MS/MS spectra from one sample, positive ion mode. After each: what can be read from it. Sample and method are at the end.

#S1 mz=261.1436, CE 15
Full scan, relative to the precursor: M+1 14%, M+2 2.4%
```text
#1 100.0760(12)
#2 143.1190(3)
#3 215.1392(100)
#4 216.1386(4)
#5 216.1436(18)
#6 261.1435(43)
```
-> Ion C11H21N2O5+, likely [M+H]+ of C11H20N2O5; structure open. Class: Carboxylic acids and derivatives. This scan alone may not settle the call. (p = 0.89). Elutes at 100 s.
Possible structures for C11H20N2O5 [M+H]+ (probability): CC(=O)NCCCCNC(CCC(=O)O)C(=O)O (0.13); not listed (0.87)
Peak assignments: m/z 261.1435 C11H21N2O5+ (precursor); m/z 215.1392 C10H19N2O3+; m/z 100.0760 C5H10NO+

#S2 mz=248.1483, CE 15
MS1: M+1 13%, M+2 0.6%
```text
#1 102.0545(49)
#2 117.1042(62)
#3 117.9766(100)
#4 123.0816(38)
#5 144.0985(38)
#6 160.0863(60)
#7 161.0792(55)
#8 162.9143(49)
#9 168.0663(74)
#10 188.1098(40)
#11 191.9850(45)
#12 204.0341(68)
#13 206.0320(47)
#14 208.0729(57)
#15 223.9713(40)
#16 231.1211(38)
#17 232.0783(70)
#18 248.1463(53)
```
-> Ion formula probably C11H22NO5+. Some main peaks are unassigned, so the spectrum may be mixed. Elutes at 100 s.

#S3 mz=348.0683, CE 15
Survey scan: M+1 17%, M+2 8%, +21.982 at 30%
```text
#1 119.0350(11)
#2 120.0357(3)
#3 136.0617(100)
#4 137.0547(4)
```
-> [M+H]+ of C10H14N5O7P; probably adenosine 5'-monophosphate, Nc1ncnc2c1ncn2C1OC(COP(=O)(O)O)C(O)C1O or a near isomer. (p = 0.89). Elutes at 101 s.
Possible structures for C10H14N5O7P [M+H]+ (probability): adenosine 5'-monophosphate, Nc1ncnc2c1ncn2C1OC(COP(=O)(O)O)C(O)C1O (0.48); 3'-AMP, Nc1ncnc2c1ncn2C1OC(CO)C(OP(=O)(O)O)C1O (0.09); 2'-Adenylic acid, Nc1ncnc2c1ncn2C1OC(CO)C(O)C1OP(=O)(O)O (0.07); Nc1ncnc2c1ncn2C1OC(C(O)P(=O)(O)O)C(O)C1O (0.06); Nc1ncnc2c1ncn2C1(P(=O)(O)O)OC(CO)C(O)C1O (0.04); not listed (0.26)

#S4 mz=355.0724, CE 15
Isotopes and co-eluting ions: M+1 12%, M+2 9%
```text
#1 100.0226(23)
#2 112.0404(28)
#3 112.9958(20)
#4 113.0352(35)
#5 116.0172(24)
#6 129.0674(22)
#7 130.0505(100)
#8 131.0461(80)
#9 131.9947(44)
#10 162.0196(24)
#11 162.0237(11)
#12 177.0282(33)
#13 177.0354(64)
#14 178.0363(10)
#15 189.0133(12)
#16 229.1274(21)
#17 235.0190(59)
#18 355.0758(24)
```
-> Tentatively Cys-Gly disulfide, NC(CSSCC(N)C(=O)NCC(=O)O)C(=O)NCC(=O)O or a related isomer (C10H18N4O6S2, [M+H]+). (p = 0.51). Elutes at 109 s.
Possible structures for C10H18N4O6S2 [M+H]+ (probability): Cys-Gly disulfide, NC(CSSCC(N)C(=O)NCC(=O)O)C(=O)NCC(=O)O (0.35); not listed (0.65)
Peak assignments: m/z 355.0758 C10H19N4O6S2+ (precursor); m/z 177.0354 C8H7N3S+•; m/z 131.9947 C4H6NS2+; m/z 131.0461 C4H7N2O3+; m/z 130.0505 C5H8NO3+; m/z 116.0172 C4H6NOS+; m/z 113.0352 C4H5N2O2+; m/z 112.0404 C5H6NO2+; m/z 100.0226 C4H6NS+

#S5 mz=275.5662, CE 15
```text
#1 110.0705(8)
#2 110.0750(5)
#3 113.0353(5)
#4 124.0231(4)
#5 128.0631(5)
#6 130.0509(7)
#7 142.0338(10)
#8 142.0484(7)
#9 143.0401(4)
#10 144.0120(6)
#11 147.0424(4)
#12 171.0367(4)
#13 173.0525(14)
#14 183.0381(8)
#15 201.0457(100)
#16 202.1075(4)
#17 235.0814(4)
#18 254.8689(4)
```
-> Reads as multiply charged ion. This ion alone may not settle the call. (p = 0.90). Elutes at 112 s.

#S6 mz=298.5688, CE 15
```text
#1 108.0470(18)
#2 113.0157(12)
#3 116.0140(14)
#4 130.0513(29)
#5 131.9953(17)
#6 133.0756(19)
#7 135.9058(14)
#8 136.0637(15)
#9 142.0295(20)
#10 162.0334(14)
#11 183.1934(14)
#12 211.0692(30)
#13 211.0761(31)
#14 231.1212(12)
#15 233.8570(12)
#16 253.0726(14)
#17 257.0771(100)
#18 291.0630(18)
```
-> Reads as multiply charged ion. This ion alone may not settle the call. (p = 0.90). Elutes at 129 s.

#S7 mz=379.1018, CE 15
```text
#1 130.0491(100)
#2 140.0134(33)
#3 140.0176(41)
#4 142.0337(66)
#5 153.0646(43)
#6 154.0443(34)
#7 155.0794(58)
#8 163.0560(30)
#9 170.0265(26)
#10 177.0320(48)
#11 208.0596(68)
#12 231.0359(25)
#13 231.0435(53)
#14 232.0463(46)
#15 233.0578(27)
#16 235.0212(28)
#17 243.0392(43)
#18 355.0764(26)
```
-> Reads as multiply charged ion. This ion alone may not settle the call. (p = 0.90). Elutes at 132 s.

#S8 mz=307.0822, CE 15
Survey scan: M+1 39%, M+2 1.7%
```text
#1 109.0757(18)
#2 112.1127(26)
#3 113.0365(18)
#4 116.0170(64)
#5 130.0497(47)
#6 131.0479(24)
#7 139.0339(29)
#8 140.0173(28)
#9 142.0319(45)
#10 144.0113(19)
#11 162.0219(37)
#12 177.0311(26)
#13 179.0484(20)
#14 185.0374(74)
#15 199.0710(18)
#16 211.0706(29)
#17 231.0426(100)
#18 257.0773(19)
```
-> By mass alone: 109.0757 C6H9N2+. Formula: undetermined. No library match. Elutes at 140 s.

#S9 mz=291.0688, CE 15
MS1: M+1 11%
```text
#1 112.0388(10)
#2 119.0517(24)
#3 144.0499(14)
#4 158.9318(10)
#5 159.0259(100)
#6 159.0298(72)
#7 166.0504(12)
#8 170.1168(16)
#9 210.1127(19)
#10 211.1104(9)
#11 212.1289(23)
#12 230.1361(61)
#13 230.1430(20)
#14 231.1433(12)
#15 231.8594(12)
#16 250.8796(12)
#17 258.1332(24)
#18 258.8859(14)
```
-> Ion formula probably C10H12N4NaO5+. Some main peaks are unassigned, so the spectrum may be mixed. Elutes at 144 s.

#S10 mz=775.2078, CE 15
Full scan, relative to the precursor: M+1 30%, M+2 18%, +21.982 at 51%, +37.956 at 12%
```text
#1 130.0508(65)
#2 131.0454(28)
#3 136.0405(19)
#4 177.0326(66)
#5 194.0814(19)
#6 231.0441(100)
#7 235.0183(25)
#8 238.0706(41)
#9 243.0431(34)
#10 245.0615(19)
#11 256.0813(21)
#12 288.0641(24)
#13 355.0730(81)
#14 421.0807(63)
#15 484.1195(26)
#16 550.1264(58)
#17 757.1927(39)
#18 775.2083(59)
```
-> By mass alone: 130.0508 C5H8NO3+. Formula: undetermined. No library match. Elutes at 150 s.

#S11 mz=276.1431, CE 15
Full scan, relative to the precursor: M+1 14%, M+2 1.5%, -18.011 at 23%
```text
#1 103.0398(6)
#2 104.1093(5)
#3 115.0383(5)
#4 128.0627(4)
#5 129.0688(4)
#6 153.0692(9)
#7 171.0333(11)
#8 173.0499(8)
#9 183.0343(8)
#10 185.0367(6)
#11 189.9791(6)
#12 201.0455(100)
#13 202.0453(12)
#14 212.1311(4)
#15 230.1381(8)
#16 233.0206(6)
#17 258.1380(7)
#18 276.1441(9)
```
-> Ion formula probably C12H22NO6+. The call may need more than this one scan. Some main peaks are unassigned, so the spectrum may be mixed. Elutes at 150 s.

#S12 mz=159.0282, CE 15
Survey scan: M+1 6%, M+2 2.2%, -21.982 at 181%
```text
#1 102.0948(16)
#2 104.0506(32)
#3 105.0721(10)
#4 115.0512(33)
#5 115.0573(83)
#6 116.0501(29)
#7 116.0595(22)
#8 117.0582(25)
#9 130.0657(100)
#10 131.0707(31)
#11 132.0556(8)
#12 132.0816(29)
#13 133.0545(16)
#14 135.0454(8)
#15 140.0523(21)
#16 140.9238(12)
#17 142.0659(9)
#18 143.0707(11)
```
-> Formula: undetermined. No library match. Elutes at 154 s.

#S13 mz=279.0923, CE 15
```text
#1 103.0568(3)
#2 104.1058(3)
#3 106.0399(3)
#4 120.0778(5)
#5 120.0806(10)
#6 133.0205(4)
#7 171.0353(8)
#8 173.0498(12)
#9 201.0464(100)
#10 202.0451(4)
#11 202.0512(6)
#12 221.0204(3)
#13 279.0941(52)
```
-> [M+H]+ of C18H15OP; best candidate, uncertain: Triphenylphosphine oxide, O=P(c1ccccc1)(c1ccccc1)c1ccccc1. Class: Benzene and substituted derivatives. This scan alone may not settle the call. (p = 0.67). Elutes at 162 s.
Possible structures for C18H15OP [M+H]+ (probability): Triphenylphosphine oxide, O=P(c1ccccc1)(c1ccccc1)c1ccccc1 (0.67); not listed (0.33)
Peak assignments: m/z 279.0941 C18H16OP+ (precursor); m/z 201.0464 C12H10OP+

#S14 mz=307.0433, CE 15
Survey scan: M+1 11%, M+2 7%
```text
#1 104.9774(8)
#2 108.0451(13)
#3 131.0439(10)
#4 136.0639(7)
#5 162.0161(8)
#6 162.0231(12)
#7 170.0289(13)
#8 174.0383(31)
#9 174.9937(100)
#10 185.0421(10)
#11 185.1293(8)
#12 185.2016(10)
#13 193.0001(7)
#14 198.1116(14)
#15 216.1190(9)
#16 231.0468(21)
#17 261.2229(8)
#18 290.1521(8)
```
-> Ion formula probably C10H12KN4O5+. This ion alone may not settle the call. Some main peaks are unassigned, so the spectrum may be mixed. Elutes at 172 s.

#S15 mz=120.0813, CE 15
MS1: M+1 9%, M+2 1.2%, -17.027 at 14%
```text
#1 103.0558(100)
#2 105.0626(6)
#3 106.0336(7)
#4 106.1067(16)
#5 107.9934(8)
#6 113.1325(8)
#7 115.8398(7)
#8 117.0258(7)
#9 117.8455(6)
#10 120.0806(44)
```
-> Mass differences fit NH3 to 103.0558. Formula: undetermined. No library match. Elutes at 181 s.

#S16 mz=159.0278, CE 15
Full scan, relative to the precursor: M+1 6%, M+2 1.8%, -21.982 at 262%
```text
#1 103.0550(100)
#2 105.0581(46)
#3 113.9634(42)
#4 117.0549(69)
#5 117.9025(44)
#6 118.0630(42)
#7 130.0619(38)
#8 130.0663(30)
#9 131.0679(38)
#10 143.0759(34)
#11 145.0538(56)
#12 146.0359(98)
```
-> Composition C6H7O5+; not identified further. This scan alone may not settle the call. Some main peaks are unassigned, so the spectrum may be mixed. Elutes at 186 s.

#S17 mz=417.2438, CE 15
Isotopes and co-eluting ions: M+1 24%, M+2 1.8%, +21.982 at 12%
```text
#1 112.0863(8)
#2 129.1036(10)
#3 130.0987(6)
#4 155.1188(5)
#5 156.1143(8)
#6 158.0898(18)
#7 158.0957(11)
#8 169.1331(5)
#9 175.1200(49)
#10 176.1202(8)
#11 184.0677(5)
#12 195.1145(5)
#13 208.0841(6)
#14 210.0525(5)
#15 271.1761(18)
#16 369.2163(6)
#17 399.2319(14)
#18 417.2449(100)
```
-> Ion C17H33N6O6+, likely [M+H]+ of C17H32N6O6; structure open. Class: Polypeptides. This scan alone may not settle the call. (p = 0.92). Elutes at 196 s.
Peak assignments: m/z 417.2449 C17H33N6O6+ (precursor); m/z 271.1761 C12H23N4O3+; m/z 210.0525 C10H10O5+•; m/z 208.0841 C8H10N5O2+; m/z 176.1202 C12H16O+•; m/z 175.1200 C6H15N4O2+; m/z 169.1331 C9H17N2O+; m/z 156.1143 C7H14N3O+; m/z 155.1188 C8H15N2O+; m/z 130.0987 C5H12N3O+; m/z 112.0863 C5H10N3+

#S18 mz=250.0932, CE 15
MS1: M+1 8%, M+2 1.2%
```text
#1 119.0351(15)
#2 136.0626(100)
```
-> Ion formula probably C10H12N5O3+. This ion alone may not settle the call. (p = 0.69). Elutes at 227 s.
Peak assignments: m/z 136.0626 C5H6N5+; m/z 119.0351 C5H3N4+

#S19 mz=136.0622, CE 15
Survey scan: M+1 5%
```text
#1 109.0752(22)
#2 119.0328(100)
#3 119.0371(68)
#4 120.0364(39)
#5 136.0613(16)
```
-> Composition C3H11N3OP+; not identified further. Possibly formed in the source. Elutes at 245 s.

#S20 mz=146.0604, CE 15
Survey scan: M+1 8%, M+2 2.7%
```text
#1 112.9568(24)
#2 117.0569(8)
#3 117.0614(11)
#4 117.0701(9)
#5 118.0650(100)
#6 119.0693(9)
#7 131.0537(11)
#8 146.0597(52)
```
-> By mass alone: 118.0650 C8H8N+. Formula: undetermined. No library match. Elutes at 249 s.

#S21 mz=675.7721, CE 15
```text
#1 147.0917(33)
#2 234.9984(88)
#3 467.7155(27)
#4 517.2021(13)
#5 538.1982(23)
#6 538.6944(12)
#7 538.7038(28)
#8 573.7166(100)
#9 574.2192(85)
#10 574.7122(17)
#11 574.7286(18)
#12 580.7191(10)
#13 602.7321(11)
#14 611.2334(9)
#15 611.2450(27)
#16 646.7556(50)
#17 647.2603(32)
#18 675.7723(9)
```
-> Reads as multiply charged ion. This ion alone may not settle the call. (p = 0.90) The spectrum may be mixed. Elutes at 287 s.

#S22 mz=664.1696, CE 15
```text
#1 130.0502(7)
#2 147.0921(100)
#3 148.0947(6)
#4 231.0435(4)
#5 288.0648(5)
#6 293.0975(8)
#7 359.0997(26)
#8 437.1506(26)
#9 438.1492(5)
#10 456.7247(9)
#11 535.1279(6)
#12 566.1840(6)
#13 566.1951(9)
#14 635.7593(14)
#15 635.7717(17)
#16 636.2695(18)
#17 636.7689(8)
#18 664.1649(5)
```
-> By mass alone: 147.0921 C9H11N2+, 130.0502 C5H8NO3+. Formula: undetermined. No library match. The spectrum may be mixed. Elutes at 287 s.

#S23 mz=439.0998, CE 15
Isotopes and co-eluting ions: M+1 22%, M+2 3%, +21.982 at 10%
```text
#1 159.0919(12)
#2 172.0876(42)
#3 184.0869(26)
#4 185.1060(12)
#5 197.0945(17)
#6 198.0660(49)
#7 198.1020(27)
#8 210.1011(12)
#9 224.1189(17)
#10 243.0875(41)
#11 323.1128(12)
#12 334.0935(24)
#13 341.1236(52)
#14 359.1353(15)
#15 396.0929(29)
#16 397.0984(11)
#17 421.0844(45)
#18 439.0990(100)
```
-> Mass differences fit HPO3 to 359.1353. By mass alone: 159.0919 C10H11N2+. Commonly read as 159.0919 (tryptophan immonium), though other structures fit. Formula: undetermined. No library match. Elutes at 291 s.

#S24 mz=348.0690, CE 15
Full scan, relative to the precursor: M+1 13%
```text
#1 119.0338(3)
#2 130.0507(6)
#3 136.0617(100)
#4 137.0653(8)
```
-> [M+H]+ of C10H14N5O7P; probably adenosine 5'-monophosphate, Nc1ncnc2c1ncn2C1OC(COP(=O)(O)O)C(O)C1O or a near isomer. (p = 0.82). Elutes at 294 s.
Possible structures for C10H14N5O7P [M+H]+ (probability): adenosine 5'-monophosphate, Nc1ncnc2c1ncn2C1OC(COP(=O)(O)O)C(O)C1O (0.28); 3'-AMP, Nc1ncnc2c1ncn2C1OC(CO)C(OP(=O)(O)O)C1O (0.05); 2'-Adenylic acid, Nc1ncnc2c1ncn2C1OC(CO)C(O)C1OP(=O)(O)O (0.04); not listed (0.63)
Peak assignments: m/z 130.0507 C5H8NO3+

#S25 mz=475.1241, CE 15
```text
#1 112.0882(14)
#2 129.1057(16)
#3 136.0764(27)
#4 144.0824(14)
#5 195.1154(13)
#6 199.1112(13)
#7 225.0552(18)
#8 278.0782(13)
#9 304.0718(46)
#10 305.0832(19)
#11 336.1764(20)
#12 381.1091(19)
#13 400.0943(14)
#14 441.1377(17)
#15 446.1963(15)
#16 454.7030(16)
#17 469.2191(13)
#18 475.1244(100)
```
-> Mass differences fit H2S to 441.1377, C2H5NO2 to 400.0943. By mass alone: 136.0764 C8H10NO+. Commonly read as 136.0764 (tyrosine immonium), though other structures fit. Formula: undetermined. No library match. The spectrum may be mixed. Elutes at 305 s.

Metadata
Instrument: Waters SYNAPT G2-S
